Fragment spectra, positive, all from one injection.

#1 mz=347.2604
83.0871 11
93.0696 20 C7H9+
95.0873 12
107.0858 27 C8H11+
108.0912 7
109.1019 11 C8H13+
119.0874 6
121.0669 9
121.1025 25 C9H13+
123.0856 7
123.1158 14
131.0886 10
133.1007 9 C10H13+
135.0803 8 C9H11O+
135.1176 31 C10H15+
143.0850 6
145.1015 17 C11H13+
147.1163 33
149.0973 7 C10H13O+
149.1337 100 C11H17+
150.1346 16
157.1004 8
161.1337 7 C12H17+
163.0796 7
163.1123 7 C11H15O+
163.1504 16
173.0968 18 C12H13O+
177.0920 10 C11H13O2+
185.1325 14 C14H17+
191.1063 24
199.1508 11
219.2111 14 C16H27+
227.1459 7
231.1409 8
245.1545 14 C16H21O2+
315.2336 12 C21H31O2+ loss of CH4O
Annotation: Likely formula C22H34O3 ([M+H]+, ion C22H35O3+). Confidence 0.74. Retention time: 542 s.
Possible structures for C22H34O3 [M+H]+ (probability): Volemolide, COC12CCC3(C)C(CCC3C(C)C=CC(C)C(C)C)C1=CC(=O)O2: 0.35; COC(=O)C1=CC(=O)CCC2(C)C1CCC2C(C)C=CC(C)C(C)C: 0.05; Demethylincisterol A4, CCC(C=CC(C)C1CCC2C3=CC(=O)OC3(O)CCC21C)C(C)C: 0.03; other: 0.57

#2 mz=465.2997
357.2441 25 C23H33O3+
358.2432 8
359.2492 2
463.2849 3
465.2989 100 C28H42NaO4+ precursor
Annotation: Ion formula probably C28H42NaO4+. Confidence 0.68. Retention time: 550 s.

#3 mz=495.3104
163.0755 1
355.1548 1
355.2246 24 C21H32NaO3+
356.2315 5 C21H33NaO3+•
357.2406 1
373.2317 1
396.2534 1
463.2868 1
493.3299 1
495.3097 100 C29H44NaO5+ precursor
Annotation: Likely formula C29H44O5 ([M+Na]+, ion C29H44NaO5+). Likely class: Steroids and steroid derivatives. Confidence 0.80. Retention time: 550 s.

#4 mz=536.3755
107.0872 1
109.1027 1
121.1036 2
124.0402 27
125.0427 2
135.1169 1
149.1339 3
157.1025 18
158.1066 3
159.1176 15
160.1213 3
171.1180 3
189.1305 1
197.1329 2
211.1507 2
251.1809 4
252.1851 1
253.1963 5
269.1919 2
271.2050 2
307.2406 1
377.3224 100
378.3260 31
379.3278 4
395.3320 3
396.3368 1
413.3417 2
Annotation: Fragments with one fitting formula: 159.1176 C12H15+, 157.1025 C12H13+, 124.0402 C6H6NO2+. No formula scored well. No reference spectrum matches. Retention time: 554 s.

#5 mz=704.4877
123.1165 5 C9H15+
149.1345 9
217.1944 9
219.2104 7 C16H27+
235.2075 8 C16H27O+
237.2223 10 C16H29O+
251.1785 5 C12H28O3P+
253.2151 5
271.2367 4
278.2515 4
296.2631 4
309.2379 7
311.2598 26 C19H35O3+
312.2559 6 C18H34NO3+
327.2548 8 C19H35O4+
377.3186 9 C21H46O3P+
449.3680 19
450.3725 4
465.3594 10 C28H49O5+
466.3611 7
545.4593 55 C35H61O4+
546.4613 15
547.4726 47 C35H63O4+
548.4806 13 C31H67NO4P+
561.4499 12
562.4500 6 C34H60NO5+
563.4686 100 C35H63O5+
564.4706 27
565.4719 5
704.4907 5 C37H71NO9P+ precursor
Annotation: Likely the lipid PE 32:2;O (C37H70NO9P, [M+H]+). Confidence 0.71. Retention time: 558 s.

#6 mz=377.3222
93.0722 4
95.0866 3
107.0866 5 C8H11+
109.1009 3
121.1024 3
135.1181 3
141.0693 2
142.0782 11 C11H10+•
143.0872 2
144.0954 2
149.1345 18
155.0889 4
157.1022 100 C12H13+
158.1058 11
159.1180 66 C12H15+
160.1210 9
161.1322 2
163.1493 3
169.1025 2
171.1189 7
173.1348 3
183.1164 4
195.1191 2
197.1330 7 C15H17+
211.1501 4 C16H19+
223.1493 3
235.1543 2
237.1635 5 C18H21+
249.1650 4 C19H21+
250.1695 3
251.1796 3
252.1855 2
253.1951 5 C19H25+
375.3055 5
375.3762 3
377.3214 78 C28H41+ precursor
Annotation: Ion formula probably C28H41+. Confidence 0.75. Retention time: 560 s.

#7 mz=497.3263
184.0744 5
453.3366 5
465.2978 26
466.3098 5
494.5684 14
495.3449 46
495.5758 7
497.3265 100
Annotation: Ion formula probably C29H46NaO5+. This ion alone may not settle the call. Retention time: 562 s.

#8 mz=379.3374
81.0697 15 C6H9+
109.1017 43 C8H13+
121.1029 20
123.1182 29 C9H15+
135.1170 28 C10H15+
137.1313 17
143.0874 25
145.1007 33
147.1178 17 C11H15+
148.1248 14 C11H16+•
157.1025 74 C12H13+
159.1161 55
161.1324 22 C12H17+
171.1193 35
173.1315 30
185.1315 19
187.1484 14 C14H19+
189.1692 14
199.1490 34 C15H19+
201.1566 15
213.1566 19
215.1794 39 C16H23+
227.1804 50 C17H23+
229.1956 16 C17H25+
241.1941 21
255.2166 16
267.2148 15
269.2247 17
297.2586 14 C22H33+ loss of C6H10
379.3363 100 C28H43+ precursor
Annotation: Likely formula C28H46O2 ([M+H-2H2O]+, ion C28H43+). A better scan would help confirm this. Confidence 0.71. Retention time: 578 s.

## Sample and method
Source given for the study: food metagenome
Instrument: maXis
Study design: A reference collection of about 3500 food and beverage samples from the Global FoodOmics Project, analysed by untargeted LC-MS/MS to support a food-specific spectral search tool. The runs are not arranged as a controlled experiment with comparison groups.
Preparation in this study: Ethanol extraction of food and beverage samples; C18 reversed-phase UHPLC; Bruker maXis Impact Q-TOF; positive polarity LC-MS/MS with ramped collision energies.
Extract: ethanol
Material: food and beverage
Method: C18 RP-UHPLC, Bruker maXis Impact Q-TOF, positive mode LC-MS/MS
Dataset: Global Foodomics dataset 3500
Accession: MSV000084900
